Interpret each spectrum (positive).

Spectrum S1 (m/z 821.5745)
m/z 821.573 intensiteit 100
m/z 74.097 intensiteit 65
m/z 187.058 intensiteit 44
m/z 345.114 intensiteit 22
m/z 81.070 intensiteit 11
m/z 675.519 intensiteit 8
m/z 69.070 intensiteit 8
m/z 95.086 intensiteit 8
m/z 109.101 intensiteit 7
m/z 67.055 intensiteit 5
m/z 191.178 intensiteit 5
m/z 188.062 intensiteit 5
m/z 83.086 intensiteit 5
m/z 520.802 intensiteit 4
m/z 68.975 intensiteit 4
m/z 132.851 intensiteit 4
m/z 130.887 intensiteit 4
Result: Precursor loses C6H10O4 to 675.519. Small ions: 109.101 C8H13+, 95.086 C7H11+, 83.086 C6H11+, 81.070 C6H9+, 74.097 C4H12N+, 69.070 C5H9+, 67.055 C5H7+. Formula: undetermined. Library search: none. RT = 645 s

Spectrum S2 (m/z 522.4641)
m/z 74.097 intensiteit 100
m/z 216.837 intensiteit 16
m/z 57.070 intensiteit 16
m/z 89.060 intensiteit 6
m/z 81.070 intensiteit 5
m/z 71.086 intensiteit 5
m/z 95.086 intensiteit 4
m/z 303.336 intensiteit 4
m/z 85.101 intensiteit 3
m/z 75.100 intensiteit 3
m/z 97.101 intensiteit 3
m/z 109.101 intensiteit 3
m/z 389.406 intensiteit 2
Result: Ranked ion formulas (unconfirmed): C29H65NO4P+, score 0.84. Assuming C29H65NO4P+: main product ions: 95.086 C7H11+, 81.070 C6H9+, 74.097 C4H12N+, 71.086 C5H11+, 57.070 C4H9+. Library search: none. RT = 652 s

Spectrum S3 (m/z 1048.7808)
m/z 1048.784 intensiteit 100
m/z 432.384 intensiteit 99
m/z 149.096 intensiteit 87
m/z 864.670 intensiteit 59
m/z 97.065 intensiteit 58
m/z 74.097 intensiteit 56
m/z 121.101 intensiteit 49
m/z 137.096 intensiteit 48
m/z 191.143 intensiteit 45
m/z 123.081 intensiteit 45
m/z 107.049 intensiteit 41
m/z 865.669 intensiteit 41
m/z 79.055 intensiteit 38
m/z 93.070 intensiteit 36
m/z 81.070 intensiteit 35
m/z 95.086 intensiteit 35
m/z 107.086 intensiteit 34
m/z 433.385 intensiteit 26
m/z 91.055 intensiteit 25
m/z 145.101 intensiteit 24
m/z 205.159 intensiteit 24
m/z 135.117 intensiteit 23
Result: Small ions: 145.101 C11H13+, 137.096 C9H13O+, 135.117 C10H15+, 123.081 C8H11O+, 121.101 C9H13+, 107.086 C8H11+, 107.049 C7H7O+, 97.065 C6H9O+, 95.086 C7H11+, 93.070 C7H9+, 91.055 C7H7+, 81.070 C6H9+, 79.055 C6H7+, 74.097 C4H12N+. Possible markers: 91.055 (benzyl or tropylium). Formula: undetermined. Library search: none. RT = 654 s

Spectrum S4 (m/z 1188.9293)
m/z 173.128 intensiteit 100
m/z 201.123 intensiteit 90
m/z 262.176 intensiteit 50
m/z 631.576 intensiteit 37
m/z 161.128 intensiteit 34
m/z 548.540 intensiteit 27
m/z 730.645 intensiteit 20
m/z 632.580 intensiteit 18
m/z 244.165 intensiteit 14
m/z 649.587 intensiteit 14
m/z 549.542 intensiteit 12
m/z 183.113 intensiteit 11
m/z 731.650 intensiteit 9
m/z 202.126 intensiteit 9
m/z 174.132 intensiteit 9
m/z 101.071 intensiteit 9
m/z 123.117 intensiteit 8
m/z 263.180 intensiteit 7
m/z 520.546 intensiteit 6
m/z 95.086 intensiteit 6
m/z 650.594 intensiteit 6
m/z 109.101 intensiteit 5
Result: Small ions: 123.117 C9H15+, 101.071 C4H9N2O+, 95.086 C7H11+. Formula: undetermined. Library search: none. RT = 661 s

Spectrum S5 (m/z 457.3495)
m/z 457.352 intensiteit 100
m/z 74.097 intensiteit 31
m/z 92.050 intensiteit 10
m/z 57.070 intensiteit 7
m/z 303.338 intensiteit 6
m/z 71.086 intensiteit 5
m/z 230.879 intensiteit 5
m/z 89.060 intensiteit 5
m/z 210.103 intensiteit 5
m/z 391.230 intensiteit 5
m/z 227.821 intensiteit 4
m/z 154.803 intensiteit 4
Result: Small ions: 92.050 C6H6N+, 89.060 C4H9O2+, 74.097 C4H12N+, 71.086 C5H11+, 57.070 C4H9+. Possible markers: 89.060 (polyethylene glycol unit). Formula: undetermined. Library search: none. RT = 665 s

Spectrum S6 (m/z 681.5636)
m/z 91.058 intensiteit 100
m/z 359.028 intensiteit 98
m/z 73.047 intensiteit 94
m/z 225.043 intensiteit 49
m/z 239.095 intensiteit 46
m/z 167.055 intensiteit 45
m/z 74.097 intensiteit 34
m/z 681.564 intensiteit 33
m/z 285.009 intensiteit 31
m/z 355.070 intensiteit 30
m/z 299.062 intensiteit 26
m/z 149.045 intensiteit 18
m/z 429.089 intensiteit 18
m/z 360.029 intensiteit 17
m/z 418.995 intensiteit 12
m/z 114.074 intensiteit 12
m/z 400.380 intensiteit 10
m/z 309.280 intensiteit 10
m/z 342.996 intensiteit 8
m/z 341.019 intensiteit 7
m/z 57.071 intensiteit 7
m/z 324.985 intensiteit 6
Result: Small ions: 149.045 C5H9O5+, 74.097 C4H12N+. Formula: undetermined. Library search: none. RT = 668 s

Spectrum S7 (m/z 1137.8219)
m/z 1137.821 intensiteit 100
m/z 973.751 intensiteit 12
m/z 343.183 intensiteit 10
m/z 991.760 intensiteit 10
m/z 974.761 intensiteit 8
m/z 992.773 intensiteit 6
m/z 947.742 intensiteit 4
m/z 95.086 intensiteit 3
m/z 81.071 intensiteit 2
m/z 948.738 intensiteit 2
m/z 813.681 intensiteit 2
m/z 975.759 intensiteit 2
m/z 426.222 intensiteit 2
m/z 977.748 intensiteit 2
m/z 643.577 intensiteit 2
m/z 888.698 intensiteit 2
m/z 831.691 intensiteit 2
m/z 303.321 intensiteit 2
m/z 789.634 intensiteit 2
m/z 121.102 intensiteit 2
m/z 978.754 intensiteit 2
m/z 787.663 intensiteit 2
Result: Small ions: 121.102 C9H13+, 95.086 C7H11+, 81.071 C6H9+. Formula: undetermined. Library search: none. RT = 670 s

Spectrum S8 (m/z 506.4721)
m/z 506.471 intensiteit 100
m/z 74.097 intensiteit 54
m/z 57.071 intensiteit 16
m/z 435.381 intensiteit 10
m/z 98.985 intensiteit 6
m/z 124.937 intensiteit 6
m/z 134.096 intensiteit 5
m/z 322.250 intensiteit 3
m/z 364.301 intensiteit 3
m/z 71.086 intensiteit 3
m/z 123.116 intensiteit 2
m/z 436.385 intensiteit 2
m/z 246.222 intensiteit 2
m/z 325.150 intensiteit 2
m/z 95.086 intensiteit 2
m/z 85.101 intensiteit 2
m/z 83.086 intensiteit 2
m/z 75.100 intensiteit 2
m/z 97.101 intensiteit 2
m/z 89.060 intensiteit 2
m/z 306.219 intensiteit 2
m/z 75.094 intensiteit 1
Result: Ranked ion formulas (unconfirmed): C36H60N+, score 0.64. Assuming C36H60N+: peaks explained: 364.301 C26H38N+, 246.222 C17H28N+, 134.096 C9H12N+, 74.097 C4H12N+, 71.086 C5H11+, 57.071 C4H9+. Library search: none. RT = 674 s

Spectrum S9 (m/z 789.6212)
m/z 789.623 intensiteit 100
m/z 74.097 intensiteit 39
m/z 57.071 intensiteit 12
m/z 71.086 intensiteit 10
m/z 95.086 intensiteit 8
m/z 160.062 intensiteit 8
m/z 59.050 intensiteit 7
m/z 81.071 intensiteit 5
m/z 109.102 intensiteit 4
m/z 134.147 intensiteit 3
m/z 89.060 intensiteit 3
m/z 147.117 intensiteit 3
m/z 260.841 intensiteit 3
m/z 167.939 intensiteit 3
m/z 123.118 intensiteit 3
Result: Small ions: 160.062 C7H6N5+, 123.118 C9H15+, 109.102 C8H13+, 95.086 C7H11+, 89.060 C4H9O2+, 74.097 C4H12N+, 71.086 C5H11+. Formula: undetermined. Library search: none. RT = 677 s

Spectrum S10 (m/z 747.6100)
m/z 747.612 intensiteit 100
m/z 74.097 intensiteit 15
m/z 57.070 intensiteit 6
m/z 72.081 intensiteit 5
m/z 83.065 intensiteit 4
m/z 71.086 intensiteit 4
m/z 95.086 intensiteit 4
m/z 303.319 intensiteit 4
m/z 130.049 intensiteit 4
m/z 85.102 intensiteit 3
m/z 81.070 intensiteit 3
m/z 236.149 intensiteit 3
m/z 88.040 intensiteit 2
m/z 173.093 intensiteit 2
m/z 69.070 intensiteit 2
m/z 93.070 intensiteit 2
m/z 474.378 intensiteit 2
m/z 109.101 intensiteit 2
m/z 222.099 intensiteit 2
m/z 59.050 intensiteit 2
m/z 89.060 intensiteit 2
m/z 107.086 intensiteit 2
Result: Small ions: 173.093 C7H13N2O3+, 109.101 C8H13+, 107.086 C8H11+, 95.086 C7H11+, 93.070 C7H9+, 89.060 C4H9O2+, 88.040 C3H6NO2+, 85.102 C6H13+, 81.070 C6H9+, 74.097 C4H12N+, 72.081 C4H10N+, 71.086 C5H11+, 69.070 C5H9+, 59.050 C3H7O+, 57.070 C4H9+. Formula: undetermined. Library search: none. RT = 682 s

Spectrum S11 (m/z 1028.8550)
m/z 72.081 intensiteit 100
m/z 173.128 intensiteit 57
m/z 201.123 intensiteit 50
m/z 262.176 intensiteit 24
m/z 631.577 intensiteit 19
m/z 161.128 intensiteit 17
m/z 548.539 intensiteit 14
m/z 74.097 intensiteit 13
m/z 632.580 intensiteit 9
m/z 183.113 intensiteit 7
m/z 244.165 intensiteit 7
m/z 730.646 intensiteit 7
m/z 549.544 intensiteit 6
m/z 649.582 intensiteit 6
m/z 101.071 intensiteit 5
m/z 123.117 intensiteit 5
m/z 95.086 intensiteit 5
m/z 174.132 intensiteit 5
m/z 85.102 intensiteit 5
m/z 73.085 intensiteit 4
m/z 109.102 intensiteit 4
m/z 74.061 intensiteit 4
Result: Small ions: 101.071 C4H9N2O+, 74.097 C4H12N+, 72.081 C4H10N+. Formula: undetermined. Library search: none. RT = 682 s

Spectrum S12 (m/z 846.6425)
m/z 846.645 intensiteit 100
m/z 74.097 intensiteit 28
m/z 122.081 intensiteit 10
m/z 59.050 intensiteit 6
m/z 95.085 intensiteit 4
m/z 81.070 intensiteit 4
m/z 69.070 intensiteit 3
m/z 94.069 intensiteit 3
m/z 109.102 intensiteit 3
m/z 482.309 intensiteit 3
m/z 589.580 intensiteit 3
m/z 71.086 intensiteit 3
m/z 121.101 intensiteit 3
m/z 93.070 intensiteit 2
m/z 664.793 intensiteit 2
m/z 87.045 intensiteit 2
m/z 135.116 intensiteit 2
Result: Small ions: 122.081 C4H12NO3+, 109.102 C8H13+, 95.085 C7H11+, 93.070 C7H9+, 87.045 C4H7O2+, 81.070 C6H9+, 74.097 C4H12N+, 71.086 C5H11+, 69.070 C5H9+, 59.050 C3H7O+. Formula: undetermined. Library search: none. RT = 683 s

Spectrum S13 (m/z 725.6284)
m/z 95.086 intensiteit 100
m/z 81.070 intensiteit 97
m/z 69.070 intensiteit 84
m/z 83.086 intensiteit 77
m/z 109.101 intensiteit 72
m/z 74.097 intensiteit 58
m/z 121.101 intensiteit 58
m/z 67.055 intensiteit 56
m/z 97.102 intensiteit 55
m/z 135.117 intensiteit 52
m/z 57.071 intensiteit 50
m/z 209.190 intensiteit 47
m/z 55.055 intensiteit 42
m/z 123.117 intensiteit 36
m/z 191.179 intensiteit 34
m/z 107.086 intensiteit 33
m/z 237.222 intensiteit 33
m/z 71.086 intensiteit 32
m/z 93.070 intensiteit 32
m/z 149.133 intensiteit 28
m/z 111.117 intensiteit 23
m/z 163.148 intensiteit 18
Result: Small ions: 149.133 C11H17+, 135.117 C10H15+, 123.117 C9H15+, 121.101 C9H13+, 111.117 C8H15+, 109.101 C8H13+, 107.086 C8H11+, 97.102 C7H13+, 95.086 C7H11+, 93.070 C7H9+, 83.086 C6H11+, 81.070 C6H9+, 74.097 C4H12N+, 71.086 C5H11+, 69.070 C5H9+, 67.055 C5H7+, 57.071 C4H9+. Formula: undetermined. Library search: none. RT = 683 s

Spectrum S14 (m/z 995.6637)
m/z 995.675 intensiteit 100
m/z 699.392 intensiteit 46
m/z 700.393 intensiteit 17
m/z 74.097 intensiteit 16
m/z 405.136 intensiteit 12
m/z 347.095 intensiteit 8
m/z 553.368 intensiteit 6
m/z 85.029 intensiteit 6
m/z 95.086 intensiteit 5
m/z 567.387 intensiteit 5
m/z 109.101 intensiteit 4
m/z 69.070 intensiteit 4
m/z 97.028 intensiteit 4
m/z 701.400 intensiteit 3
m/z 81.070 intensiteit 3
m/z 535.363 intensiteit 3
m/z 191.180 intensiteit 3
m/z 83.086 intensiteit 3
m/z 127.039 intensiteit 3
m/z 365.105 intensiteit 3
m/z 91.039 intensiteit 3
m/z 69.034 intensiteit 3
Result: Small ions: 109.101 C8H13+, 97.028 C5H5O2+, 95.086 C7H11+, 91.039 C3H7O3+, 85.029 C4H5O2+, 83.086 C6H11+, 81.070 C6H9+, 74.097 C4H12N+, 69.070 C5H9+, 69.034 C4H5O+. Formula: undetermined. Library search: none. RT = 688 s

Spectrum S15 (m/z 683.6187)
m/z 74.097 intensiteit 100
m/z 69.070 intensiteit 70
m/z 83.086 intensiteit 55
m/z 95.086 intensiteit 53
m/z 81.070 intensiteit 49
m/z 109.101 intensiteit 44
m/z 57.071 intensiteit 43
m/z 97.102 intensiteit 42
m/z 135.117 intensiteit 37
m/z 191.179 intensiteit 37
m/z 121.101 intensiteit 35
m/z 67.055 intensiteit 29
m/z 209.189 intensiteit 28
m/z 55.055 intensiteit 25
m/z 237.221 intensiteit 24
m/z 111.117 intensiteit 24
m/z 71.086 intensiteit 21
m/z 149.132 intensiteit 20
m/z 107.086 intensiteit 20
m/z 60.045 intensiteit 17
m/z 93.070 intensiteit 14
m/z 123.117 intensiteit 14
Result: Small ions: 123.117 C9H15+, 121.101 C9H13+, 111.117 C8H15+, 109.101 C8H13+, 107.086 C8H11+, 97.102 C7H13+, 95.086 C7H11+, 93.070 C7H9+, 83.086 C6H11+, 81.070 C6H9+, 74.097 C4H12N+, 71.086 C5H11+, 69.070 C5H9+, 67.055 C5H7+, 60.045 C2H6NO+, 57.071 C4H9+. Formula: undetermined. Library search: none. RT = 696 s

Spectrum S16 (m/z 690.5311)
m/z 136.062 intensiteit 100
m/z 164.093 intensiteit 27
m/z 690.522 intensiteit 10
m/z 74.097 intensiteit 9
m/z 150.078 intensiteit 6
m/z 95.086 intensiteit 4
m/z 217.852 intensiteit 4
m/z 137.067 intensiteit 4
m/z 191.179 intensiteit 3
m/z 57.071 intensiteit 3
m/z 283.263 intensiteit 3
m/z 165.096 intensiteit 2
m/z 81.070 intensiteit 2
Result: Small ions: 150.078 C6H8N5+, 136.062 C5H6N5+, 74.097 C4H12N+. Possible markers: 136.062 (protonated adenine). Formula: undetermined. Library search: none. RT = 698 s

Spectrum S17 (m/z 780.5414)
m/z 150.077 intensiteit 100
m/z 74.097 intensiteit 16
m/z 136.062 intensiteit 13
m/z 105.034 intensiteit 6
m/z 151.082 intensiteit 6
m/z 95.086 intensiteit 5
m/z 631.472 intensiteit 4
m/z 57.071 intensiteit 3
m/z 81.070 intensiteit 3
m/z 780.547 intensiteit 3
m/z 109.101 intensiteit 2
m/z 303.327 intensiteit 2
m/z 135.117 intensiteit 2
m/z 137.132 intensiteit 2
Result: Small ions: 136.062 C5H6N5+, 74.097 C4H12N+. Formula: undetermined. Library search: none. RT = 701 s

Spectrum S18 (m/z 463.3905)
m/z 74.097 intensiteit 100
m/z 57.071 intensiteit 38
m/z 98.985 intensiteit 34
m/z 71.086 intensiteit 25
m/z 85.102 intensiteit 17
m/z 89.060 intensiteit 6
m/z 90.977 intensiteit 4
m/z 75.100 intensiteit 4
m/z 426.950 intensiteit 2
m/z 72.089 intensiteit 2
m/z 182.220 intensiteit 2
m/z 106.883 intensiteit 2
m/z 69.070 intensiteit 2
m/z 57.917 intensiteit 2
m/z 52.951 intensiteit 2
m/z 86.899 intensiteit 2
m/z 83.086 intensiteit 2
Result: Tentative composition C26H56O4P+. RT = 711 s.
Assigned peaks: 57.071: C4H9+; 71.086: C5H11+; 85.102: C6H13+; 98.985: H4O4P+

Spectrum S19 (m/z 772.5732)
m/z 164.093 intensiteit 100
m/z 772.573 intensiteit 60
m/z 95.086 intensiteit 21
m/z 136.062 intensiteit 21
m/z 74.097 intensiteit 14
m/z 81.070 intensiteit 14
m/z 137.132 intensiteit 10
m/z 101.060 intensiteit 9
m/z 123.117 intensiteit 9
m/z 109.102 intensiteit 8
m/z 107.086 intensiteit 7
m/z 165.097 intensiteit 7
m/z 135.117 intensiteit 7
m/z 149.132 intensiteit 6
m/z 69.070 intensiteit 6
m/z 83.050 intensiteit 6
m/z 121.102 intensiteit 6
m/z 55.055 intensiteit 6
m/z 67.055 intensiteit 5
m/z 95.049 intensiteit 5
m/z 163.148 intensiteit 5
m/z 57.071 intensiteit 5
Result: Small ions: 136.062 C5H6N5+, 135.117 C10H15+, 123.117 C9H15+, 121.102 C9H13+, 109.102 C8H13+, 107.086 C8H11+, 101.060 C5H9O2+, 95.086 C7H11+, 95.049 C6H7O+, 83.050 C5H7O+, 81.070 C6H9+, 74.097 C4H12N+, 69.070 C5H9+, 67.055 C5H7+, 55.055 C4H7+. Possible markers: 136.062 (protonated adenine). Formula: undetermined. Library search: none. RT = 712 s

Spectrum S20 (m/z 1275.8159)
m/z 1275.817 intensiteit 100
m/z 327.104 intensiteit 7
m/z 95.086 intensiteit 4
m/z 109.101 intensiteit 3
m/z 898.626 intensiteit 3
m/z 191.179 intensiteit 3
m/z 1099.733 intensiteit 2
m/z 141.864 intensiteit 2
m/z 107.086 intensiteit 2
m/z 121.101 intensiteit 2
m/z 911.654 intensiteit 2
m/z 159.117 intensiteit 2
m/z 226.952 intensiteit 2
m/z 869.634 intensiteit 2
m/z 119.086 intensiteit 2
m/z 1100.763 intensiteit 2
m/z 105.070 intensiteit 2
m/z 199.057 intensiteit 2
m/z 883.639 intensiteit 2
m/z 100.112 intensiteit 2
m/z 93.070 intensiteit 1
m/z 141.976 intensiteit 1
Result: Small ions: 121.101 C9H13+, 119.086 C9H11+, 107.086 C8H11+, 100.112 C6H14N+, 95.086 C7H11+, 93.070 C7H9+. Formula: undetermined. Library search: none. RT = 717 s

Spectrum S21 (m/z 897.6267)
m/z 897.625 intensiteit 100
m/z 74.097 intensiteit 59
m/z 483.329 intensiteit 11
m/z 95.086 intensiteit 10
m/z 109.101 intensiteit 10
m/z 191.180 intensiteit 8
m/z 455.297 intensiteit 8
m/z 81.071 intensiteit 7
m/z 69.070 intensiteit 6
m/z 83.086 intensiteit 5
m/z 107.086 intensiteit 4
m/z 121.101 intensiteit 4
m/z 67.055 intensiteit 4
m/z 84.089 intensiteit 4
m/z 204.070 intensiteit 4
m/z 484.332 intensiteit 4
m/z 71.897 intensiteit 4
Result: Small ions: 121.101 C9H13+, 109.101 C8H13+, 107.086 C8H11+, 95.086 C7H11+, 83.086 C6H11+, 81.071 C6H9+, 74.097 C4H12N+, 69.070 C5H9+. Formula: undetermined. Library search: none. RT = 724 s

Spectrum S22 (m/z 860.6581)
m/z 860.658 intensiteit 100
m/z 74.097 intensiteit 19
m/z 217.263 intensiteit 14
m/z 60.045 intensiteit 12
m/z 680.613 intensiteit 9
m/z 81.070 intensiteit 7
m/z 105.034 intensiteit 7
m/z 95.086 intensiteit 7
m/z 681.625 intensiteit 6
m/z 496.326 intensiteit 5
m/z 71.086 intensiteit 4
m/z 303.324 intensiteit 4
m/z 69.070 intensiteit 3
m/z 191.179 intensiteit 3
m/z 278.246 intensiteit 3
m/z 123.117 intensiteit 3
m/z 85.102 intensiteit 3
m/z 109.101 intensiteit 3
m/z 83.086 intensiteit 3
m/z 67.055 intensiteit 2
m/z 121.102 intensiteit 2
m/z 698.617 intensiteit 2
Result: Small ions: 121.102 C9H13+, 109.101 C8H13+, 95.086 C7H11+, 83.086 C6H11+, 81.070 C6H9+, 74.097 C4H12N+, 71.086 C5H11+, 69.070 C5H9+, 67.055 C5H7+, 60.045 C2H6NO+. Formula: undetermined. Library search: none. RT = 725 s

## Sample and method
Instrument: Q Exactive HF
Run type: blank
Title: Tuebingen Forest Soil Meta-Metabolome
Keywords: Soil, Meta-Metabolome
Repository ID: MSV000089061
